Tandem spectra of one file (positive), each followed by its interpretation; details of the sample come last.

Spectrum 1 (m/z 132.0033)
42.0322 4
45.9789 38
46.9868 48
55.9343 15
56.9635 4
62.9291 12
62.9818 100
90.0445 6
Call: Reads as inorganic or metal-containing ion. It comes off at 570 s.

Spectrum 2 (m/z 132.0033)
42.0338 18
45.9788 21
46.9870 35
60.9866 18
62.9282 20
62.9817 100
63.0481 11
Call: Reads as inorganic or metal-containing ion. It comes off at 567 s.

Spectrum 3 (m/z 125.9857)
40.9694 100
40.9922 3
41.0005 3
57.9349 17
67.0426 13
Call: Reads as inorganic or metal-containing ion. It comes off at 568 s.

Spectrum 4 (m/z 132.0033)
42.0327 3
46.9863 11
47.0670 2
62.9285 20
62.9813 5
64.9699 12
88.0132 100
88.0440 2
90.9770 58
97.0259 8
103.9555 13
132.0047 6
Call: Reads as inorganic or metal-containing ion. A better scan would help confirm this. It comes off at 570 s.

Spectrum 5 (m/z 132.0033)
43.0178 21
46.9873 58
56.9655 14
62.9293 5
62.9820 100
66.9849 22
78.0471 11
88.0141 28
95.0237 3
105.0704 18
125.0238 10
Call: Reads as inorganic or metal-containing ion. It comes off at 567 s.

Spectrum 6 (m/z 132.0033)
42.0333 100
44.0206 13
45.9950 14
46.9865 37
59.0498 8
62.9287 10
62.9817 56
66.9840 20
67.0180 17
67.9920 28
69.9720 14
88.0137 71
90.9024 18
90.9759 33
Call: Reads as inorganic or metal-containing ion. It comes off at 570 s.

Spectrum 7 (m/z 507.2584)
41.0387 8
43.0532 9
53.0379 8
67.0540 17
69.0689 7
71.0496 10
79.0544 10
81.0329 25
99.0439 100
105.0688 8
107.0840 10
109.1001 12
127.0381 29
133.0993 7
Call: Best ion formula, uncertain: C27H39O9+. It comes off at 575 s.
Peak assignments: 41.0387 = C3H5+; 43.0532 = C3H7+; 53.0379 = C4H5+; 67.0540 = C5H7+; 69.0689 = C5H9+; 71.0496 = C4H7O+; 79.0544 = C6H7+; 81.0329 = C5H5O+; 99.0439 = C5H7O2+; 105.0688 = C8H9+; 109.1001 = C8H13+; 127.0381 = C6H7O3+

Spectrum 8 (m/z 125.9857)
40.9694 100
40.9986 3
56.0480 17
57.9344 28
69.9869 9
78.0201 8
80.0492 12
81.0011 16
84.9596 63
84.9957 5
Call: Reads as inorganic or metal-containing ion. A better scan would help confirm this. It comes off at 569 s.

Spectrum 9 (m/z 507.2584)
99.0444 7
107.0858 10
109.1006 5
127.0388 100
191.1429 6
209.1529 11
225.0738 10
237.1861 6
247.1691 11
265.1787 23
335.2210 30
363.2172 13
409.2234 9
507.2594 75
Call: Best ion formula, uncertain: C27H39O9+. It comes off at 574 s.
Peak assignments: 99.0444 = C5H7O2+; 107.0858 = C8H11+; 109.1006 = C8H13+; 127.0388 = C6H7O3+; 191.1429 = C13H19O+; 209.1529 = C13H21O2+; 247.1691 = C16H23O2+; 265.1787 = C16H25O3+; 335.2210 = C20H31O4+; 363.2172 = C21H31O5+; 409.2234 = C22H33O7+ (loss of C5H6O2); 507.2594 = C27H39O9+ precursor

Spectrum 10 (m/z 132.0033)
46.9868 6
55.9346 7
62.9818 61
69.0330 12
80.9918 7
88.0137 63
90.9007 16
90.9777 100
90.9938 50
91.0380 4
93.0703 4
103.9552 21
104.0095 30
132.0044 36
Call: Reads as inorganic or metal-containing ion. A better scan would help confirm this. It comes off at 567 s.

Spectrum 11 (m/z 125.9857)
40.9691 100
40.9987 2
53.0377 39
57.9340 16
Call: Reads as inorganic or metal-containing ion. It comes off at 569 s.

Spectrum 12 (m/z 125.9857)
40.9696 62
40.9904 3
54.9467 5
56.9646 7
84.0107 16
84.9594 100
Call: Reads as inorganic or metal-containing ion. It comes off at 568 s.

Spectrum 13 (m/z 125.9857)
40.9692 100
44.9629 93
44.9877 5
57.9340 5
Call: Reads as inorganic or metal-containing ion. It comes off at 566 s.

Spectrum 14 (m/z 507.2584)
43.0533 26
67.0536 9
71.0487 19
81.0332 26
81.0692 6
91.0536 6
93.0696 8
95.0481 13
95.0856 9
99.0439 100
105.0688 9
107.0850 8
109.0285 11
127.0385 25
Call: Best ion formula, uncertain: C27H39O9+. It comes off at 572 s.
Peak assignments: 43.0533 = C3H7+; 67.0536 = C5H7+; 71.0487 = C4H7O+; 81.0332 = C5H5O+; 81.0692 = C6H9+; 91.0536 = C7H7+; 93.0696 = C7H9+; 95.0481 = C6H7O+; 95.0856 = C7H11+; 99.0439 = C5H7O2+; 105.0688 = C8H9+; 107.0850 = C8H11+; 109.0285 = C6H5O2+; 127.0385 = C6H7O3+

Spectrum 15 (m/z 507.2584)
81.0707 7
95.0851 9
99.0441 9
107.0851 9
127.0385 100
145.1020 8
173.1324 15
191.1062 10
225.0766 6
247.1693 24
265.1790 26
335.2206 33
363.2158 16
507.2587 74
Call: Best ion formula, uncertain: C27H39O9+. It comes off at 572 s.
Peak assignments: 95.0851 = C7H11+; 99.0441 = C5H7O2+; 107.0851 = C8H11+; 127.0385 = C6H7O3+; 173.1324 = C13H17+; 191.1062 = C12H15O2+; 247.1693 = C16H23O2+; 265.1790 = C16H25O3+; 335.2206 = C20H31O4+; 363.2158 = C21H31O5+; 507.2587 = C27H39O9+ precursor

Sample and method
Organism or sample type: Aspergillus section Flavi
MS platform: Agilent Quadrupole Time-of-Flight LC/MS
Preparation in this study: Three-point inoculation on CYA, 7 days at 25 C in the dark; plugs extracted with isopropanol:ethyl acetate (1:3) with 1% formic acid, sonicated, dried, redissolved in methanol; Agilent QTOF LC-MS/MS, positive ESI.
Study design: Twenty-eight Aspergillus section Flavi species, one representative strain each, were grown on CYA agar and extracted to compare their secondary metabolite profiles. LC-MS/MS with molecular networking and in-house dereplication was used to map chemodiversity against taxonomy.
Sample metadata: material: agar culture plugs; time: 7 days; medium: Czapek yeast agar (CYA); extract: isopropanol:ethyl acetate (1:3) with 1% formic acid
Title: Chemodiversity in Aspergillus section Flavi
